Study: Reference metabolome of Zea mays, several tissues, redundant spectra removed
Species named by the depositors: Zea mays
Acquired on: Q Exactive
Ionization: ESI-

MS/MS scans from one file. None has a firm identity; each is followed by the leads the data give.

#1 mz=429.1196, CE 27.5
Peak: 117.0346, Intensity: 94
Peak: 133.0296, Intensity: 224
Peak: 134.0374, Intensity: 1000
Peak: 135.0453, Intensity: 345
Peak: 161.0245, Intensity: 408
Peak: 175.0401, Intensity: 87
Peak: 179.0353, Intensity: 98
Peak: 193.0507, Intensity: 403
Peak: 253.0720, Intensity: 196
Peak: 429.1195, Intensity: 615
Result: Tentatively COc1cc(C=CC(=O)OCC(CO)OC(=O)C=Cc2ccc(O)c(O)c2)ccc1O or a related isomer (C22H22O9, [M-H]-).
Fragment ions: 117.0346 = C8H5O-; 133.0296 = C8H5O2-; 134.0374 = C8H6O2-•; 135.0453 = C8H7O2-; 161.0245 = C9H5O3-; 175.0401 = C10H7O3-; 179.0353 = C9H7O4-; 193.0507 = C10H9O4-; 253.0720 = C12H13O6- (loss of C10H8O3); 429.1195 = C22H21O9- (precursor)

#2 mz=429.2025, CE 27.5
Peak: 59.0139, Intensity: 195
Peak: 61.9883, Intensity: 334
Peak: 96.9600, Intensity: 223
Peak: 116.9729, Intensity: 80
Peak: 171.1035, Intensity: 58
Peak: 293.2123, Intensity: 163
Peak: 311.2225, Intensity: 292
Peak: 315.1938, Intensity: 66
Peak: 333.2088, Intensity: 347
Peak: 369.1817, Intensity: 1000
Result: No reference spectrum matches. Formula: undetermined. Mass differences fit C2H4O2 to 369.1817. Low-mass fragments fit 59.0139 C2H3O2-.

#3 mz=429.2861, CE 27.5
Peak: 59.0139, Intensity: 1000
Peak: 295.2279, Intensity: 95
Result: Best ion formula, uncertain: C23H41O7-.
Fragment ions: 59.0139 = C2H3O2-; 295.2279 = C18H31O3- (loss of C5H10O4)

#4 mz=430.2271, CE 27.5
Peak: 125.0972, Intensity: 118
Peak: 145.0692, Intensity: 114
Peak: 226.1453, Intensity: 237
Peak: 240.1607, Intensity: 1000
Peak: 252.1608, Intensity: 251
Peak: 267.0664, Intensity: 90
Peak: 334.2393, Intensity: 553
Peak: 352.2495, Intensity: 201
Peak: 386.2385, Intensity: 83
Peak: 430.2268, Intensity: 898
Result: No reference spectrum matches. Formula candidates: C21H36NO6S- (79% of fragment height). Top candidate: [M-H]- of C21H37NO6S. If C21H36NO6S-: fragment formulas: 352.2495 C20H34NO4-, 334.2393 C20H32NO3-, 252.1608 C14H22NO3-, 240.1607 C13H22NO3-, 226.1453 C12H20NO3-, 145.0692 C7H13OS-, 125.0972 C8H13O-.

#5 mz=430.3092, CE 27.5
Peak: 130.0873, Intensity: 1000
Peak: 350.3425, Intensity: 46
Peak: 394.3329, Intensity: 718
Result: Tentatively the lipid FA 18:1 amide of leucine (C24H45NO3, [M+Cl]-).
Fragment ions: 130.0873 = C6H12NO2-; 350.3425 = C23H44NO- (loss of CHClO2); 394.3329 = C24H44NO3- (loss of HCl)

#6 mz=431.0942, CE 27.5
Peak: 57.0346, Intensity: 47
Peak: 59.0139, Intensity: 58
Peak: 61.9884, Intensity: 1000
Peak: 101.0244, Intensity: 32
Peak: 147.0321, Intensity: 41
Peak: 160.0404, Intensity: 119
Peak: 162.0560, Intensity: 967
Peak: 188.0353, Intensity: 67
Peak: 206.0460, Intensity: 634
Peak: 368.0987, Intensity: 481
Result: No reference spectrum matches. Formula candidates: C16H19N2O12- (98% of fragment height). If C16H19N2O12-: peaks explained: 206.0460 C10H8NO4-, 188.0353 C10H6NO3-, 162.0560 C9H8NO2-, 160.0404 C9H6NO2-, 59.0139 C2H3O2-, 57.0346 C3H5O-.

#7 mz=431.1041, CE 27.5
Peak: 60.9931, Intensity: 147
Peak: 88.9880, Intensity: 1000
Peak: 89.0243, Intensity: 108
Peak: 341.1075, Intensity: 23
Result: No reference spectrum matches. Formula candidates: C14H23O15- (100% of fragment height). If C14H23O15-: fragments: 89.0243 C3H5O3-, 88.9880 C2HO4-, 60.9931 CHO3-.

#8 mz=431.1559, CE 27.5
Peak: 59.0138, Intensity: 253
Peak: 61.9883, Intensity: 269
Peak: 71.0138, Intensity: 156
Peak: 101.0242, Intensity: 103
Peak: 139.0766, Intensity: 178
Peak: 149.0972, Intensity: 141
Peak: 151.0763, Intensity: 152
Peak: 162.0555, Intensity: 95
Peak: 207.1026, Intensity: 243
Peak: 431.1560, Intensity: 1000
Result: Ion formula C19H27O11-; adduct and structure open.
Fragment ions: 59.0138 = C2H3O2-; 71.0138 = C3H3O2-; 101.0242 = C4H5O3-; 139.0766 = C8H11O2-; 149.0972 = C10H13O-; 151.0763 = C9H11O2-; 207.1026 = C12H15O3-; 431.1560 = C19H27O11- (precursor)
